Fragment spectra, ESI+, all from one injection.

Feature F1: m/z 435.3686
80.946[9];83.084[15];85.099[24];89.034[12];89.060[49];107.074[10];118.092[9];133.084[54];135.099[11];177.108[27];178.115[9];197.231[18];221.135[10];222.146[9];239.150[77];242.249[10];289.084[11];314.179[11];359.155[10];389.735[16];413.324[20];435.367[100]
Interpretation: Ion C24H51O6+, likely [M+H]+ of C24H50O6; structure open. Retention 9.6 min.

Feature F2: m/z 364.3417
83.085[7] C6H11+;85.098[10];89.059[11];99.119[4];113.133[4] C8H17+;133.083[19];135.080[6];151.100[39];198.225[5];285.282[4];325.047[6];347.313[100] C20H43O4+ loss of NH3;348.320[16];360.299[4];362.236[16]
Interpretation: [M+NH4]+ of C20H42O4; a weak lead is 2-[2-(2-tetradecoxyethoxy)ethoxy]ethanol, CCCCCCCCCCCCCCOCCOCCOCCO or something close to it. (p = 0.66). Retention 9.7 min.
Structure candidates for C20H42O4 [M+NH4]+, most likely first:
  2-[2-(2-tetradecoxyethoxy)ethoxy]ethanol, CCCCCCCCCCCCCCOCCOCCOCCO, p=0.66
  none of these, p=0.34

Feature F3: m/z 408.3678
85.100[4];89.058[14];133.086[16];195.120[14];196.126[3];391.341[100] C22H47O5+ loss of NH3;392.348[21];393.345[4];406.262[17]
Interpretation: Ion C22H50NO5+, likely [M+NH4]+ of C22H46O5; structure open. A better scan would help confirm this. (p = 0.90). Retention 9.7 min.
Structure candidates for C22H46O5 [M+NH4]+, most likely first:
  2-[2-[2-(2-tetradecoxyethoxy)ethoxy]ethoxy]ethanol, CCCCCCCCCCCCCCOCCOCCOCCOCCO, p=0.39
  none of these, p=0.61

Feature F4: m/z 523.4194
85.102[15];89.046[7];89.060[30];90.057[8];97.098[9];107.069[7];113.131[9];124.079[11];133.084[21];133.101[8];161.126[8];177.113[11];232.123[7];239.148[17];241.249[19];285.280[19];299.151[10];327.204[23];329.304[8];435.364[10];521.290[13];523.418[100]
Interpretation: Ion formula probably C28H59O8+. Retention 9.6 min.

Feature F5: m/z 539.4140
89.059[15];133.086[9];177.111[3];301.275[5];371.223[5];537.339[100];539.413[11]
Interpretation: Ion formula probably C28H59O9+. Another ion of the same compound would help confirm this. Much of the strong signal is not assigned to this ion. Retention 8.4 min.

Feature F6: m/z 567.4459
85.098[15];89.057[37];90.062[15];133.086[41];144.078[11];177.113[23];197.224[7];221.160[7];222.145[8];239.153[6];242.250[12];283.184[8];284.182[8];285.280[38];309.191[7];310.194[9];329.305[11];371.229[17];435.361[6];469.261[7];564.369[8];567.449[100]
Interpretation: Ion C30H63O9+, likely [M+H]+ of C30H62O9; structure open. Retention 9.5 min.

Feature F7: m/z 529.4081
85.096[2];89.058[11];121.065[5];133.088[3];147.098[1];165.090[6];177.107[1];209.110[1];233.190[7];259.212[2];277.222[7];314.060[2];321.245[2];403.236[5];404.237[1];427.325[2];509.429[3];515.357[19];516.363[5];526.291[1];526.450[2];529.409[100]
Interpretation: Ion formula C28H58NaO7+; adduct and structure open. Another ion of the same compound would help confirm this. Retention 10.7 min.

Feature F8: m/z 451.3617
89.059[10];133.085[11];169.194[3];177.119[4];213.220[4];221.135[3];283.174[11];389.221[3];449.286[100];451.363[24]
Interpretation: Ion formula probably C24H51O7+. Another ion of the same compound would help confirm this. Much of the strong signal is not assigned to this ion. Retention 8.5 min.

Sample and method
Species: Citrus sinensis
Mass spectrometer: maXis 4G
Study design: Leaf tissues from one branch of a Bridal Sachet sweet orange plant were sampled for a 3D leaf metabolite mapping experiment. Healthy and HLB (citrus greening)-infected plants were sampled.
Extract: ethanol (100%)
Material: leaf
Dataset: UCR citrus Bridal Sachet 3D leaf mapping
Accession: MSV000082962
